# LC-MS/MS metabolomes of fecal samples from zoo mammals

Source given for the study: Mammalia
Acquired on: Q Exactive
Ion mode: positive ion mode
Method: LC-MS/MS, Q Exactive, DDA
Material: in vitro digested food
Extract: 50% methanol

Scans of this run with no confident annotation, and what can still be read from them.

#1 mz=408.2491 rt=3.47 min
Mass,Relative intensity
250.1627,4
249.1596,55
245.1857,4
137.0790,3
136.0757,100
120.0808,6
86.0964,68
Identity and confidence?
[M+H]+ of C21H33N3O5; a weak lead is Tyr-Leu-Ile, CCC(C)C(NC(=O)C(CC(C)C)NC(=O)C(N)Cc1ccc(O)cc1)C(=O)O or something close to it.
Chance of each structure for C21H33N3O5 [M+H]+: Tyr-Leu-Leu, CC(C)CC(NC(=O)C(CC(C)C)NC(=O)C(N)Cc1ccc(O)cc1)C(=O)O: 0.04 | Tyr-Leu-Ile, CCC(C)C(NC(=O)C(CC(C)C)NC(=O)C(N)Cc1ccc(O)cc1)C(=O)O: 0.04 | Neurotensin 11-13, CCC(C)C(NC(=O)C(N)Cc1ccc(O)cc1)C(=O)NC(CC(C)C)C(=O)O: 0.03 | Leu-Tyr-Ile, CCC(C)C(NC(=O)C(Cc1ccc(O)cc1)NC(=O)C(N)CC(C)C)C(=O)O: 0.03 | none of these: 0.86
Peak formulas, by exact mass: 86.0964: C5H12N+ | 120.0808: C8H10N+ | 136.0757: C8H10NO+ | 249.1596: C14H21N2O2+ loss of C7H13NO3

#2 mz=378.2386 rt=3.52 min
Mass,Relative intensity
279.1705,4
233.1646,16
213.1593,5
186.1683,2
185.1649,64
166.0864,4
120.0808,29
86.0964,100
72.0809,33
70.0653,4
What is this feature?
[M+H]+ of C20H31N3O4; a weak lead is Val-Ile-Phe, CCC(C)C(NC(=O)C(N)C(C)C)C(=O)NC(Cc1ccccc1)C(=O)O or something close to it. Class: Polypeptides.
Chance of each structure for C20H31N3O4 [M+H]+: Val-Leu-Phe, CC(C)CC(NC(=O)C(N)C(C)C)C(=O)NC(Cc1ccccc1)C(=O)O: 0.19 | Val-Ile-Phe, CCC(C)C(NC(=O)C(N)C(C)C)C(=O)NC(Cc1ccccc1)C(=O)O: 0.08 | none of these: 0.73
Peak formulas, by exact mass: 70.0653: C4H8N+ | 72.0809: C4H10N+ | 86.0964: C5H12N+ | 120.0808: C8H10N+ | 166.0864: C9H12NO2+ | 185.1649: C10H21N2O+ loss of C10H11NO3 | 213.1593: C11H21N2O2+ loss of C9H11NO2 | 233.1646: C14H21N2O+ loss of C6H11NO3

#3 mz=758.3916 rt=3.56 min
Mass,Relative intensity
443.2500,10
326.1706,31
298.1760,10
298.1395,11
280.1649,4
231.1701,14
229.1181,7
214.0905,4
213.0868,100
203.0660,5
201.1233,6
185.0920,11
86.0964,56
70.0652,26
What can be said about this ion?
Likely formula C33H55N7O13 ([M+H]+, ion C33H56N7O13+).
Peak formulas, by exact mass: 70.0652: C4H8N+ | 86.0964: C5H12N+ | 185.0920: C8H13N2O3+ | 201.1233: C9H17N2O3+ | 203.0660: C7H11N2O5+ | 213.0868: C9H13N2O4+ | 229.1181: C10H17N2O4+ | 231.1701: C11H23N2O3+ | 298.1395: C13H20N3O5+ | 298.1760: C14H24N3O4+ | 326.1706: C15H24N3O5+ | 443.2500: C20H35N4O7+

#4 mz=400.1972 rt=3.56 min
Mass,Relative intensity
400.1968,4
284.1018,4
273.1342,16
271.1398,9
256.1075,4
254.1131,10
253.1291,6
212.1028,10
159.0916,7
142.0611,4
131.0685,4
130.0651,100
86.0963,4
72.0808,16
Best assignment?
Fragments with one fitting formula: 159.0916 C10H11N2+, 130.0651 C9H8N+, 72.0808 C4H10N+. Commonly read as 130.0651 (indole methylene), though other structures fit. Ranked ion formulas (unconfirmed): C20H26N5O4+, score 0.23. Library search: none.

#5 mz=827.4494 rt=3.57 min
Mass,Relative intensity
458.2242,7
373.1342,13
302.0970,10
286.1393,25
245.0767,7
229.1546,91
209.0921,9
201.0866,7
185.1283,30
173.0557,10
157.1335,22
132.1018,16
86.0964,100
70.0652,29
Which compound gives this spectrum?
Ion formula probably C37H63N8O13+.
Peak formulas, by exact mass: 70.0652: C4H8N+ | 86.0964: C5H12N+ | 132.1018: C6H14NO2+ | 157.1335: C8H17N2O+ | 173.0557: C6H9N2O4+ | 185.1283: C9H17N2O2+ | 201.0866: C8H13N2O4+ | 209.0921: C10H13N2O3+ | 229.1546: C11H21N2O3+ | 245.0767: C9H13N2O6+ | 286.1393: C12H20N3O5+

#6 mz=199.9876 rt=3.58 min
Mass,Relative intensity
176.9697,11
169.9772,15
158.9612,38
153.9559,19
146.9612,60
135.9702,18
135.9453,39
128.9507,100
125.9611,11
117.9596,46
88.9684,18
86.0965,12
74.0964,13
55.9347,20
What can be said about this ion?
Likely inorganic or metal-containing ion.

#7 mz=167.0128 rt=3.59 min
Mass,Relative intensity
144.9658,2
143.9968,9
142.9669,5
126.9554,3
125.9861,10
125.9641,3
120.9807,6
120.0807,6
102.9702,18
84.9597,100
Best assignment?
Likely inorganic or metal-containing ion.

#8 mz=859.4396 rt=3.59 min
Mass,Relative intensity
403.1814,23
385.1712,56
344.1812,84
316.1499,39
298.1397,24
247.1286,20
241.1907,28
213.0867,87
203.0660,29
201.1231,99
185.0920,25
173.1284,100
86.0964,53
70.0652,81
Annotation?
Likely formula C37H62N8O15 ([M+H]+, ion C37H63N8O15+).
Peak formulas, by exact mass: 70.0652: C4H8N+ | 86.0964: C5H12N+ | 173.1284: C8H17N2O2+ | 185.0920: C8H13N2O3+ | 201.1231: C9H17N2O3+ | 203.0660: C7H11N2O5+ | 213.0867: C9H13N2O4+ | 241.1907: C13H25N2O2+ | 247.1286: C10H19N2O5+ | 298.1397: C13H20N3O5+ | 316.1499: C13H22N3O6+ | 344.1812: C15H26N3O6+

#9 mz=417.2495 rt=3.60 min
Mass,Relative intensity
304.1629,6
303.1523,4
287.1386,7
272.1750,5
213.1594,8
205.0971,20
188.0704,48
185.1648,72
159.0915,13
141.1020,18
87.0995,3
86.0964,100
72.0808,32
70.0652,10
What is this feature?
[M+H]+ of C22H32N4O4; a weak lead is CCC(C)C(N)C(=O)NC(C(=O)NC(Cc1c[nH]c2ccccc12)C(=O)O)C(C)C or something close to it. Class: Polypeptides.
Chance of each structure for C22H32N4O4 [M+H]+: CCC(C)C(N)C(=O)NC(C(=O)NC(Cc1c[nH]c2ccccc12)C(=O)O)C(C)C: 0.15 | CCC(C)C(NC(=O)C(N)C(C)C)C(=O)NC(Cc1c[nH]c2ccccc12)C(=O)O: 0.08 | CC(C)CC(N)C(=O)NC(C(=O)NC(Cc1c[nH]c2ccccc12)C(=O)O)C(C)C: 0.08 | none of these: 0.69
Peak formulas, by exact mass: 70.0652: C4H8N+ | 72.0808: C4H10N+ | 86.0964: C5H12N+ | 141.1020: C7H13N2O+ | 159.0915: C10H11N2+ | 185.1648: C10H21N2O+ | 188.0704: C11H10NO2+ | 205.0971: C11H13N2O2+ | 213.1594: C11H21N2O2+ | 272.1750: C16H22N3O+ loss of C6H11NO3 | 287.1386: C16H19N2O3+ loss of C6H14N2O

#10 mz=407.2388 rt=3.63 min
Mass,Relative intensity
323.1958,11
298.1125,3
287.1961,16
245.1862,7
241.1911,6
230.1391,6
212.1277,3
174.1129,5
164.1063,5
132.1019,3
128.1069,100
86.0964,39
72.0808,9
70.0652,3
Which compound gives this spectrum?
Ranked ion formulas (unconfirmed): C18H35N2O8+, score 0.83. Under C18H35N2O8+: assigned ions: 323.1958 C17H27N2O4+, 287.1961 C14H27N2O4+, 245.1862 C12H25N2O3+, 241.1911 C13H25N2O2+, 230.1391 C11H20NO4+, 174.1129 C8H16NO3+, 164.1063 C10H14NO+, 128.1069 C7H14NO+, 86.0964 C5H12N+, 72.0808 C4H10N+. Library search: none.

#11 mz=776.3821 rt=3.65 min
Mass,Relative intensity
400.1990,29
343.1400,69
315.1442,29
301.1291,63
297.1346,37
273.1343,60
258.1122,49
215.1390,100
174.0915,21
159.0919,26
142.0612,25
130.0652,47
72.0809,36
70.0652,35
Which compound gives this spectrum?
Ion formula probably C36H54N7O12+.
Peak formulas, by exact mass: 70.0652: C4H8N+ | 72.0809: C4H10N+ | 130.0652: C9H8N+ | 142.0612: C5H8N3O2+ | 159.0919: C10H11N2+ | 174.0915: C11H12NO+ | 215.1390: C10H19N2O3+ | 258.1122: C15H16NO3+ | 273.1343: C14H17N4O2+ | 297.1346: C16H17N4O2+ | 343.1400: C17H19N4O4+

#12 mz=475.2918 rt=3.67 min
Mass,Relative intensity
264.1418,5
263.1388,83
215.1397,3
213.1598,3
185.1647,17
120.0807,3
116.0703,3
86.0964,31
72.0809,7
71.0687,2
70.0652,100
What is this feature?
Likely formula C25H38N4O5 ([M+H]+, ion C25H39N4O5+). Class: Polypeptides. A better scan would help confirm this.
Chance of each structure for C25H38N4O5 [M+H]+: CCC(C)C(NC(=O)C1CCCN1C(=O)C(Cc1ccccc1)NC(=O)C(N)C(C)C)C(=O)O (in silico): 0.11 | CC(C)CC(NC(=O)C1CCCN1C(=O)C(Cc1ccccc1)NC(=O)C(N)C(C)C)C(=O)O (in silico): 0.04 | none of these: 0.85
Peak formulas, by exact mass: 70.0652: C4H8N+ | 72.0809: C4H10N+ | 86.0964: C5H12N+ | 185.1647: C10H21N2O+ | 263.1388: C14H19N2O3+

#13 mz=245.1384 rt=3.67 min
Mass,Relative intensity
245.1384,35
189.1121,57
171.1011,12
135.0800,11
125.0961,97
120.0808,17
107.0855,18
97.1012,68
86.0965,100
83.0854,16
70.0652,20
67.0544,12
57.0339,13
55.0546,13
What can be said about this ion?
Losses from the precursor: C6H10O5 to 83.0854. Fragments with one fitting formula: 171.1011 C9H15O3+, 125.0961 C8H13O+, 120.0808 C8H10N+, 107.0855 C8H11+, 97.1012 C7H13+, 86.0965 C5H12N+, 83.0854 C6H11+, 70.0652 C4H8N+, 67.0544 C5H7+, 57.0339 C3H5O+, 55.0546 C4H7+. Commonly read as 120.0808 (phenylalanine immonium), 86.0965 (leucine or isoleucine immonium), 70.0652 (proline immonium), though other structures fit. No confident formula. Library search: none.

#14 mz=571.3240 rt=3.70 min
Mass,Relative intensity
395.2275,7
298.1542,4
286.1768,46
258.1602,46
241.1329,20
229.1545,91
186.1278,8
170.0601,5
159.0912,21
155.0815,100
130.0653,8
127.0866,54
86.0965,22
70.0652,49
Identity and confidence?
Ion formula probably C29H43N6O6+. This ion alone may not settle the call.
Peak formulas, by exact mass: 70.0652: C4H8N+ | 86.0965: C5H12N+ | 127.0866: C6H11N2O+ | 130.0653: C9H8N+ | 155.0815: C7H11N2O2+ | 159.0912: C10H11N2+ | 170.0601: C11H8NO+ | 186.1278: C13H16N+ | 229.1545: C11H21N2O3+ | 241.1329: C15H17N2O+ | 258.1602: C15H20N3O+ | 286.1768: C13H24N3O4+ | 298.1542: C17H20N3O2+

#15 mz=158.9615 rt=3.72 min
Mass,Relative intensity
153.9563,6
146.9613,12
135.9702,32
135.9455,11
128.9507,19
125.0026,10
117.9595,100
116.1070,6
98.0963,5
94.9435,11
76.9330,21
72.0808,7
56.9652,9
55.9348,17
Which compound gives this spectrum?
Likely inorganic or metal-containing ion.

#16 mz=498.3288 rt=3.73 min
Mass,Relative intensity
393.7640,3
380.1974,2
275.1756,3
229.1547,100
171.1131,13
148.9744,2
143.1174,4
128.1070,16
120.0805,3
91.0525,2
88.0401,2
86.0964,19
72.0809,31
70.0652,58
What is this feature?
[M+H]+ of C24H43N5O6; a weak lead is CCC(C)C(N)C(=O)NC(C(=O)N1CCCC1C(=O)NC(C(=O)NC(C)C(=O)O)C(C)C)C(C)C or something close to it. Class: Polypeptides.
Peak formulas, by exact mass: 70.0652: C4H8N+ | 72.0809: C4H10N+ | 86.0964: C5H12N+ | 128.1070: C7H14NO+ | 171.1131: C8H15N2O2+ | 229.1547: C11H21N2O3+

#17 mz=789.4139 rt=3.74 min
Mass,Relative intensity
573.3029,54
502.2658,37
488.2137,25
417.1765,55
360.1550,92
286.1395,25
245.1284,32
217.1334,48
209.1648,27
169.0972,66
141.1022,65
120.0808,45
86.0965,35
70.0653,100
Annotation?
Ion formula probably C37H57N8O11+.
Peak formulas, by exact mass: 70.0653: C4H8N+ | 86.0965: C5H12N+ | 120.0808: C8H10N+ | 141.1022: C7H13N2O+ | 169.0972: C8H13N2O2+ | 209.1648: C12H21N2O+ | 217.1334: C13H17N2O+ | 245.1284: C14H17N2O2+ | 286.1395: C12H20N3O5+ | 360.1550: C18H22N3O5+

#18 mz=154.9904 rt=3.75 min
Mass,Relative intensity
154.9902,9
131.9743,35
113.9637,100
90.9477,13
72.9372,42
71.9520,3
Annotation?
Likely inorganic or metal-containing ion.

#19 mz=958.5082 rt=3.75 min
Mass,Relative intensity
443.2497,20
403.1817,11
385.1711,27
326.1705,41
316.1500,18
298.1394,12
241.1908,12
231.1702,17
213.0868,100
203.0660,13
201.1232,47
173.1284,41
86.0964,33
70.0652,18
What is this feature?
Ion formula probably C42H72N9O16+.
Peak formulas, by exact mass: 70.0652: C4H8N+ | 86.0964: C5H12N+ | 173.1284: C8H17N2O2+ | 201.1232: C9H17N2O3+ | 203.0660: C7H11N2O5+ | 213.0868: C9H13N2O4+ | 231.1702: C11H23N2O3+ | 241.1908: C13H25N2O2+ | 298.1394: C13H20N3O5+ | 316.1500: C13H22N3O6+ | 326.1705: C15H24N3O5+

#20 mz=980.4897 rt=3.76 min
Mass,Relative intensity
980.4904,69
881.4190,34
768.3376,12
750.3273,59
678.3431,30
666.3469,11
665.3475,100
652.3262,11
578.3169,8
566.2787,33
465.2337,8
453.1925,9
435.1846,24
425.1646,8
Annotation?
Ion formula probably C42H71N9NaO16+.

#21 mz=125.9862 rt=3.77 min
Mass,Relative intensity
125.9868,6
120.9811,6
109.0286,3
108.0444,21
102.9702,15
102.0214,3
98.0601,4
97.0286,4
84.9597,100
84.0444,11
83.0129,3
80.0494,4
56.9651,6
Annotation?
Reads as calcium adduct ion (CaC3H4NO2+).

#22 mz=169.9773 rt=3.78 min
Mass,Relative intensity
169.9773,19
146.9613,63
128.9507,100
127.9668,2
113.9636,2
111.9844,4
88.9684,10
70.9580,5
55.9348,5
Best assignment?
Likely inorganic or metal-containing ion.

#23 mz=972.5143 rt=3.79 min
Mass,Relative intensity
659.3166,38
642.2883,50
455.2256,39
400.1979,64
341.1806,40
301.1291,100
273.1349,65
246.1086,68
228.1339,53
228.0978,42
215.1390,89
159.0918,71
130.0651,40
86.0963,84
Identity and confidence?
Ion formula probably C45H70N11O13+.
Peak formulas, by exact mass: 86.0963: C5H12N+ | 130.0651: C9H8N+ | 159.0918: C10H11N2+ | 215.1390: C10H19N2O3+ | 228.0978: C9H14N3O4+ | 228.1339: C10H18N3O3+ | 246.1086: C9H16N3O5+ | 273.1349: C14H17N4O2+ | 341.1806: C14H29O9+

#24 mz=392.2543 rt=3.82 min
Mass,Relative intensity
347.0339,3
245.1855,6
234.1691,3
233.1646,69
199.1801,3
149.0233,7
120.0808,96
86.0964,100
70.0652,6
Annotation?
[M+H]+ of C21H33N3O4; a weak lead is Phe-Leu-Ile, CCC(C)C(NC(=O)C(CC(C)C)NC(=O)C(N)Cc1ccccc1)C(=O)O or something close to it. Class: Polypeptides.
Peak formulas, by exact mass: 70.0652: C4H8N+ | 86.0964: C5H12N+ | 120.0808: C8H10N+ | 149.0233: C8H5O3+ | 233.1646: C14H21N2O+ loss of C7H13NO3 | 245.1855: C12H25N2O3+ loss of C9H9NO

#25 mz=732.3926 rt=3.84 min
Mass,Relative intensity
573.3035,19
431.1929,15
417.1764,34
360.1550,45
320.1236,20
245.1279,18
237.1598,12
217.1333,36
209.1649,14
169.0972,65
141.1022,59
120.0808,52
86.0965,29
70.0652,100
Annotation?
[M+H]+ of C35H53N7O10; a weak lead is CCC(C)C(NC(=O)CNC(=O)C(CC(=O)O)NC(=O)C(Cc1ccccc1)NC(=O)C1CCCN1C(=O)C(C)N)C(=O)NC(CC(C)C)C(=O)O or something close to it. Class: Polypeptides.
Chance of each structure for C35H53N7O10 [M+H]+: CCC(C)C(NC(=O)CNC(=O)C(CC(=O)O)NC(=O)C(Cc1ccccc1)NC(=O)C1CCCN1C(=O)C(C)N)C(=O)NC(CC(C)C)C(=O)O: 0.23 | none of these: 0.77
Peak formulas, by exact mass: 70.0652: C4H8N+ | 86.0965: C5H12N+ | 120.0808: C8H10N+ | 141.1022: C7H13N2O+ | 169.0972: C8H13N2O2+ | 209.1649: C12H21N2O+ | 217.1333: C13H17N2O+ | 237.1598: C13H21N2O2+ | 245.1279: C14H17N2O2+ | 320.1236: C15H18N3O5+ | 360.1550: C18H22N3O5+ | 431.1929: C21H27N4O6+ | 573.3035: C28H41N6O7+ loss of C7H13NO3

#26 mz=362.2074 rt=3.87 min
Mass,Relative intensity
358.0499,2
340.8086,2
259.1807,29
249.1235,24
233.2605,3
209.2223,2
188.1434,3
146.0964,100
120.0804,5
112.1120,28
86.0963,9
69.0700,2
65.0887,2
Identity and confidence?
Likely formula C19H27N3O4 ([M+H]+, ion C19H28N3O4+). Class: Carboxylic acids and derivatives.
Peak formulas, by exact mass: 86.0963: C5H12N+ | 112.1120: C7H14N+ | 120.0804: C8H10N+ | 146.0964: C10H12N+ | 249.1235: C13H17N2O3+ loss of C6H11NO | 259.1807: C16H23N2O+ loss of C3H5NO3

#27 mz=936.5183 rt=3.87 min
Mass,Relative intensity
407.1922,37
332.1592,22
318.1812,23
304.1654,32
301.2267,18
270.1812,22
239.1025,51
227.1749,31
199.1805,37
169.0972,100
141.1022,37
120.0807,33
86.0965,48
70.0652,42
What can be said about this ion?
Ion formula probably C47H70N9O11+.
Peak formulas, by exact mass: 70.0652: C4H8N+ | 86.0965: C5H12N+ | 120.0807: C8H10N+ | 141.1022: C7H13N2O+ | 169.0972: C8H13N2O2+ | 199.1805: C11H23N2O+ | 227.1749: C12H23N2O2+ | 239.1025: C11H15N2O4+ | 270.1812: C13H24N3O3+ | 301.2267: C19H29N2O+ | 304.1654: C16H22N3O3+ | 318.1812: C17H24N3O3+ | 332.1592: C15H20N6O3+•

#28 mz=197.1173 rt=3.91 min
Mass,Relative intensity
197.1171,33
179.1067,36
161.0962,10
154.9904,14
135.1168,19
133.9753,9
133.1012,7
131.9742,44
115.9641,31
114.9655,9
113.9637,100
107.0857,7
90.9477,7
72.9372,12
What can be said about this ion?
Composition C11H17O3+; not identified further. Much of the strong signal is not assigned to this ion.

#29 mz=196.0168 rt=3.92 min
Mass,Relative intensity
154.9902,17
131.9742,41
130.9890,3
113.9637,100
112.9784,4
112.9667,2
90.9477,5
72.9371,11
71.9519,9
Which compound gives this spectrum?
Likely inorganic or metal-containing ion.
